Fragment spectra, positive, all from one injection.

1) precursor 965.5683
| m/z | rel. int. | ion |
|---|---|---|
| 183.1490 | 7 | C10H19N2O+ |
| 211.1445 | 10 | C11H19N2O2+ |
| 215.1389 | 5 | C10H19N2O3+ |
| 308.1961 | 10 | C16H26N3O3+ |
| 409.2450 | 5 |  |
| 421.2820 | 5 |  |
| 522.3287 | 6 |  |
| 537.3033 | 4 |  |
| 638.3503 | 8 |  |
| 650.3900 | 11 |  |
| 723.4402 | 4 |  |
| 733.4238 | 7 |  |
| 751.4355 | 36 |  |
| 752.4377 | 13 |  |
| 755.4330 | 5 |  |
| 852.4834 | 16 |  |
| 853.4879 | 7 |  |
| 965.5672 | 100 | precursor |
ID: Tentatively CCC(C)C(N)C(=O)N1CCCC1C(=O)N1CCCC1C(=O)NC(CC(C)C)C(=O)NC(C(=O)NC(CCC(N)=O)C(=O)NC(C(=O)N1CCCC1C(=O)NC(C(=O)O)C(C)C)C(C)O)C(C)O or a related isomer (C45H76N10O13, [M+H]+). Likely class: Polypeptides. Confidence 0.50. Eluted at 3.0 min.
Structure candidates for C45H76N10O13 [M+H]+, most likely first: 0.50 CCC(C)C(N)C(=O)N1CCCC1C(=O)N1CCCC1C(=O)NC(CC(C)C)C(=O)NC(C(=O)NC(CCC(N)=O)C(=O)NC(C(=O)N1CCCC1C(=O)NC(C(=O)O)C(C)C)C(C)O)C(C)O | 0.50 not listed

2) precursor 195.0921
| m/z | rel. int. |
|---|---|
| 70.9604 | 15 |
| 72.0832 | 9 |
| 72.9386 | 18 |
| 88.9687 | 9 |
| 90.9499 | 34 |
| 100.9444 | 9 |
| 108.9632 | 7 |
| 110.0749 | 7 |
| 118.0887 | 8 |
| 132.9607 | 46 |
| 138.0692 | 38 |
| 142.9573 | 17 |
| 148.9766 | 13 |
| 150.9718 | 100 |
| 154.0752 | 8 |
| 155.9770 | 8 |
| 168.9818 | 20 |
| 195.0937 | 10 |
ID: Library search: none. No formula scored well. Eluted at 10.0 min.

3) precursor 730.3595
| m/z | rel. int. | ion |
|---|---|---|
| 70.0654 | 12 | C4H8N+ |
| 120.0806 | 9 | C8H10N+ |
| 147.1128 | 12 | C6H15N2O2+ |
| 217.1338 | 25 | C13H17N2O+ |
| 226.1557 | 17 |  |
| 227.1030 | 11 |  |
| 233.1652 | 9 | C14H21N2O+ |
| 244.1305 | 6 | C11H14N7+ |
| 244.1656 | 100 | C11H22N3O3+ |
| 245.1268 | 11 | C12H15N5O+• |
| 245.1689 | 14 |  |
| 340.1336 | 17 |  |
| 344.1827 | 33 |  |
| 389.2177 | 9 |  |
| 428.2160 | 7 |  |
| 488.2872 | 14 |  |
| 728.4059 | 6 |  |
| 730.3616 | 89 | precursor |
ID: Likely formula C35H51N7O8S ([M+H]+, ion C35H52N7O8S+). Confidence 0.89. Eluted at 3.0 min.
Structure candidates for C35H51N7O8S [M+H]+, most likely first: 0.23 CSCCC(NC(=O)C1CCC(=O)N1)C(=O)N1CCCC1C(=O)NC(Cc1ccccc1)C(=O)N1CCCC1C(=O)NC(CCCCN)C(=O)O (in silico) | 0.77 not listed

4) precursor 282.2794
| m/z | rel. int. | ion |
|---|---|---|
| 69.0692 | 35 | C5H9+ |
| 79.0535 | 21 | C6H7+ |
| 81.0706 | 22 | C6H9+ |
| 83.0854 | 100 | C6H11+ |
| 93.0702 | 51 | C7H9+ |
| 95.0846 | 39 | C7H11+ |
| 97.0649 | 60 | C6H9O+ |
| 97.1007 | 67 | C7H13+ |
| 100.0744 | 33 |  |
| 107.0859 | 36 | C8H11+ |
| 111.0794 | 19 | C7H11O+ |
| 114.0916 | 39 | C6H12NO+ |
| 121.1008 | 47 | C9H13+ |
| 135.1177 | 31 |  |
| 149.1329 | 32 | C11H17+ |
| 198.2213 | 20 | C13H28N+ |
| 240.2676 | 32 | C16H34N+ |
| 282.2800 | 39 | precursor |
ID: Tentatively the lipid FA 18:1 amide (C18H35NO, [M+H]+). Confidence 0.59. Eluted at 5.9 min.

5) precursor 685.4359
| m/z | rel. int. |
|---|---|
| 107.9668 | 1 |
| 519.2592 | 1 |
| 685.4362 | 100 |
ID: Likely siloxane background ion. A better scan would help confirm this. Confidence 0.86. Eluted at 7.5 min.

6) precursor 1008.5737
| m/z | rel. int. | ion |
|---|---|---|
| 226.1176 | 9 | C10H16N3O3+ |
| 230.1146 | 13 | C10H12N7+ |
| 325.1872 | 10 |  |
| 339.2031 | 13 |  |
| 438.2714 | 11 |  |
| 468.2461 | 15 |  |
| 567.3142 | 39 |  |
| 568.3170 | 10 |  |
| 581.3300 | 15 |  |
| 652.4029 | 10 |  |
| 680.3985 | 63 |  |
| 681.4008 | 27 |  |
| 682.4023 | 8 |  |
| 751.4711 | 8 |  |
| 779.4675 | 100 |  |
| 780.4700 | 44 |  |
| 781.4698 | 11 |  |
| 1008.5742 | 65 | precursor |
ID: Tentatively CCC(C)C(NC(=O)C(CCC(=O)O)NC(=O)C(CC(C)C)NC(=O)C(CCC(N)=O)NC(=O)C1CCCN1C(=O)C(N)C(C)C)C(=O)NC(C(=O)N1CCCC1C(=O)NC(CC(N)=O)C(=O)O)C(C)C or a related isomer (C46H77N11O14, [M+H]+). Confidence 0.64. Eluted at 3.1 min.
Structure candidates for C46H77N11O14 [M+H]+, most likely first: 0.64 CCC(C)C(NC(=O)C(CCC(=O)O)NC(=O)C(CC(C)C)NC(=O)C(CCC(N)=O)NC(=O)C1CCCN1C(=O)C(N)C(C)C)C(=O)NC(C(=O)N1CCCC1C(=O)NC(CC(N)=O)C(=O)O)C(C)C | 0.36 not listed

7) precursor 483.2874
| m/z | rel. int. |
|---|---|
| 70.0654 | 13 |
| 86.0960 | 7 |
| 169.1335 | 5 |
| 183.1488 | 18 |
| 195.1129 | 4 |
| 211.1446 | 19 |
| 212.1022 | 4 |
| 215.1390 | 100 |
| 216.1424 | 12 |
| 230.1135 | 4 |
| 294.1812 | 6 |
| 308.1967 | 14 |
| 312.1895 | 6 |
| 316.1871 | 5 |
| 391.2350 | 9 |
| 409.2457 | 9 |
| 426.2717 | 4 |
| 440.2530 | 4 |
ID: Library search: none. No formula scored well. By mass alone: 86.0960 C5H12N+, 70.0654 C4H8N+. Eluted at 3.1 min.

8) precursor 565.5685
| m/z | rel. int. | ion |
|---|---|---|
| 104.9923 | 5 |  |
| 184.8889 | 16 |  |
| 269.8670 | 5 |  |
| 281.1371 | 5 |  |
| 281.2966 | 21 |  |
| 282.2794 | 100 | C18H36NO+ |
| 283.2857 | 23 |  |
| 299.3054 | 50 | C18H39N2O+ |
| 300.3113 | 10 |  |
| 309.3268 | 25 | C20H41N2+ |
| 310.3105 | 100 | C20H40NO+ |
| 311.3122 | 18 |  |
| 318.9219 | 9 |  |
| 327.3368 | 38 | C20H43N2O+ |
| 328.3421 | 9 |  |
| 562.4033 | 5 |  |
| 563.3682 | 6 |  |
| 565.5699 | 30 | precursor |
ID: [M+H]+ of C36H72N2O2; probably N-[2-(hexadecanoylamino)ethyl]octadecanamide, CCCCCCCCCCCCCCCCCC(=O)NCCNC(=O)CCCCCCCCCCCCCCC or a near isomer. Confidence 0.72. Eluted at 7.1 min.
Structure candidates for C36H72N2O2 [M+H]+, most likely first: 0.72 N-[2-(hexadecanoylamino)ethyl]octadecanamide, CCCCCCCCCCCCCCCCCC(=O)NCCNC(=O)CCCCCCCCCCCCCCC | 0.28 not listed

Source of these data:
Organism or sample type: Bifidobacterium longum subsp. infantis
Acquired on: impact HD
This injection: material: bacterial culture; medium: diluted BHI; setting: anaerobic; strain: ATCC 15697; treatment: reference chemical compound mix; extract: methanol-water (1:1); time: 48 h
Study: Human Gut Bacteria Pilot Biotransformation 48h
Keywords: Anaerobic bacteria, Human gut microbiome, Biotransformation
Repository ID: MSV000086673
